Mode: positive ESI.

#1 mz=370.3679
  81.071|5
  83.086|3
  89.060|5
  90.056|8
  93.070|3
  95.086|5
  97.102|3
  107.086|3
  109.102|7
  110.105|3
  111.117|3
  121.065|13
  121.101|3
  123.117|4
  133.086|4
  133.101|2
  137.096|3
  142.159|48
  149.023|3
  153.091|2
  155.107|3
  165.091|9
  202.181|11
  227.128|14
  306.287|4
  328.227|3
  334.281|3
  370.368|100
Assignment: Fragment formulas: 202.181 C11H24NO2+, 142.159 C9H20N+, 109.102 C8H13+, 95.086 C7H11+, 90.056 C3H8NO2+, 81.071 C6H9+. Tentative composition C23H48NO2+. Retention time: 638 s.

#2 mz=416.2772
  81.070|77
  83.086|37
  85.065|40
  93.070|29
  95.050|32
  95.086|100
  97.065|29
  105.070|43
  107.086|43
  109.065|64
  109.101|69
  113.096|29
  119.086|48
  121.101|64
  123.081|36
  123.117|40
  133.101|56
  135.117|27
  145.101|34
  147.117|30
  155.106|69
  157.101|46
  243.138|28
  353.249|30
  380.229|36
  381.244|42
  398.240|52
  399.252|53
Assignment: Tentative composition C18H43NO7P+. This ion alone may not settle the call. Retention time: 626 s.

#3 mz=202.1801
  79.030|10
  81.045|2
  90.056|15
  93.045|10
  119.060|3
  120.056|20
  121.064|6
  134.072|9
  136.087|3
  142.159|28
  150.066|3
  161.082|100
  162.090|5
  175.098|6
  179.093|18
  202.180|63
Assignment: C11H24NO2+; most likely C11H23NO2 as [M+H]+. No structure assigned. Some main peaks are unassigned, so the spectrum may be mixed. Retention time: 692 s.

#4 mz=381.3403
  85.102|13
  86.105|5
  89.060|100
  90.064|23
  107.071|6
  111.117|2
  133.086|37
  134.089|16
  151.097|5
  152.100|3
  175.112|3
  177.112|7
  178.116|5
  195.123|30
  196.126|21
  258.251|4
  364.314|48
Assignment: Mass differences fit NH3 to 364.314. Small ions: 133.086 C6H13O3+, 89.060 C4H9O2+, 85.102 C6H13+. Retention time: 653 s.

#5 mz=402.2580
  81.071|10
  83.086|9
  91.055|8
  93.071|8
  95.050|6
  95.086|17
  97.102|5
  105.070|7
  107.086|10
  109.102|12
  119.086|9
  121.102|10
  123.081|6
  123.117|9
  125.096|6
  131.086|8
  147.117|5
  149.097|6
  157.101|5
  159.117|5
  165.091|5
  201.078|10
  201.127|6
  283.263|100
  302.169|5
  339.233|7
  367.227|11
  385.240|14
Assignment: Small ions: 121.102 C9H13+, 109.102 C8H13+, 95.086 C7H11+. Retention time: 626 s.

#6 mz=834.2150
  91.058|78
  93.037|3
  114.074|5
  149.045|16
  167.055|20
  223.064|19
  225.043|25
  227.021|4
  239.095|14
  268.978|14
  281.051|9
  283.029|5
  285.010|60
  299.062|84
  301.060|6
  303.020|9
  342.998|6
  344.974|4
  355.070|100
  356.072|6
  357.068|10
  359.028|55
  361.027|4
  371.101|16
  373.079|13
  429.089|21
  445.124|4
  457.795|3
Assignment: Likely siloxane background ion. Retention time: 756 s.

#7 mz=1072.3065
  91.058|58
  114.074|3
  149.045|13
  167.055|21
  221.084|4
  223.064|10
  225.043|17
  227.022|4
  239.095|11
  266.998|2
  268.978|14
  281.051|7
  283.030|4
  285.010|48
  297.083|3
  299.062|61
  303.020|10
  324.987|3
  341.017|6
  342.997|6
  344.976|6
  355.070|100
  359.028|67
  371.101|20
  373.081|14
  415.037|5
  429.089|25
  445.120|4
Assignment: Likely siloxane background ion. Retention time: 703 s.

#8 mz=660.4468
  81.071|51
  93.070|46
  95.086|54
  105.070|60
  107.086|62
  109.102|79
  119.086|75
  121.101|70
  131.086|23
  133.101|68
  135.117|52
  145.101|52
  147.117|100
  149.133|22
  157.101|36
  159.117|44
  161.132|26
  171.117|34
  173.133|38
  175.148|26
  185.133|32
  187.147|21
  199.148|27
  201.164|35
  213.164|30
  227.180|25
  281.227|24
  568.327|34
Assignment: Fragment formulas: 147.117 C11H15+, 121.101 C9H13+, 119.086 C9H11+, 109.102 C8H13+. Tentative composition C38H62NO8+. Retention time: 689 s.

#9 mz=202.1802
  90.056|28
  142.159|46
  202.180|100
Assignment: Peaks explained: 142.159 C9H20N+, 90.056 C3H8NO2+. C11H24NO2+; most likely C11H23NO2 as [M+H]+. No structure assigned. Likely class: Carboxylic acids and derivatives. Retention time: 631 s.

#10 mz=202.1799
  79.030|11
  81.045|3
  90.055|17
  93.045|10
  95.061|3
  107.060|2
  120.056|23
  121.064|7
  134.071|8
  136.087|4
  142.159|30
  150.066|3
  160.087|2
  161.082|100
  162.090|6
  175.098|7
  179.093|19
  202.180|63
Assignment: Fragment formulas: 142.159 C9H20N+, 90.055 C3H8NO2+. C11H24NO2+; most likely C11H23NO2 as [M+H]+. No structure assigned. Some main peaks are unassigned, so the spectrum may be mixed. Retention time: 761 s.

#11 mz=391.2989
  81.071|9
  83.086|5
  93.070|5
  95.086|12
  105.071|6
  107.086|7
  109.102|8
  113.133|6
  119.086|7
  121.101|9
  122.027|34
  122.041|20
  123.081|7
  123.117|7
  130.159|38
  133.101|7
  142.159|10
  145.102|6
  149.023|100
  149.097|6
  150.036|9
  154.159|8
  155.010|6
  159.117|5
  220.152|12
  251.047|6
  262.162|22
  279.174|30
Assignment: Small ions: 149.023 C8H5O3+, 130.159 C8H20N+, 95.086 C7H11+. Retention time: 644 s.

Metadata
Source given for the study: environmental samples
MS platform: Q Exactive
Preparation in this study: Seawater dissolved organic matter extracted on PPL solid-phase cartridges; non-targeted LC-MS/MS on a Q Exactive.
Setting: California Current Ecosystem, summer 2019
Extract: PPL solid-phase extraction
Material: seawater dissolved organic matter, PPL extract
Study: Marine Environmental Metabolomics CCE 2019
